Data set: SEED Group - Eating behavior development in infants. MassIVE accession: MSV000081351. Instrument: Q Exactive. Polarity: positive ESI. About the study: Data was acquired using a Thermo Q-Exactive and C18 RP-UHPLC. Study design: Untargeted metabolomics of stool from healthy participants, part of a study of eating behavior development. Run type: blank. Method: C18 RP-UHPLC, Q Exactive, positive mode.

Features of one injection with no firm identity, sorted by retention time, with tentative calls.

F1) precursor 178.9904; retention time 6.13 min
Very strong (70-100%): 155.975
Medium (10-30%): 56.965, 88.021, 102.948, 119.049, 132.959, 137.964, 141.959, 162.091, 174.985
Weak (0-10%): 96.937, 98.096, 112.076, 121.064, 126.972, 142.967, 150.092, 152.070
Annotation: Likely inorganic or metal-containing ion. This scan alone may not settle the call. Estimated probability 0.78.

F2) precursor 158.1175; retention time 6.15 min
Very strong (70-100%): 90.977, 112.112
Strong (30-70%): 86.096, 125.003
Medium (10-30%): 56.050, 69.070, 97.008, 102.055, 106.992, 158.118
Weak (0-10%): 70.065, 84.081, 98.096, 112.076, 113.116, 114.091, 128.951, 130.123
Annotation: Ion C8H16NO2+, likely [M+H]+ of C8H15NO2; structure open. Estimated probability 0.87.
Peak formulas, by exact mass: m/z 158.118 C8H16NO2+ (precursor); m/z 130.123 C7H16NO+ (loss of CO); m/z 114.091 C6H12NO+ (loss of C2H4O); m/z 112.112 C7H14N+ (loss of CH2O2); m/z 112.076 C6H10NO+ (loss of C2H6O); m/z 102.055 C4H8NO2+ (loss of C4H8); m/z 98.096 C6H12N+ (loss of C2H4O2); m/z 86.096 C5H12N+ (loss of C3H4O2); m/z 84.081 C5H10N+ (loss of C3H6O2); m/z 70.065 C4H8N+ (loss of C4H8O2); m/z 69.070 C5H9+ (loss of C3H7NO2); m/z 56.050 C3H6N+ (loss of C5H10O2)

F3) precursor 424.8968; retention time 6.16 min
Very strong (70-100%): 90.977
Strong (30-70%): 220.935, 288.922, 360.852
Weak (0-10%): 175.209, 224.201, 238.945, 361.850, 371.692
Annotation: Likely inorganic or metal-containing ion. Estimated probability 0.80.
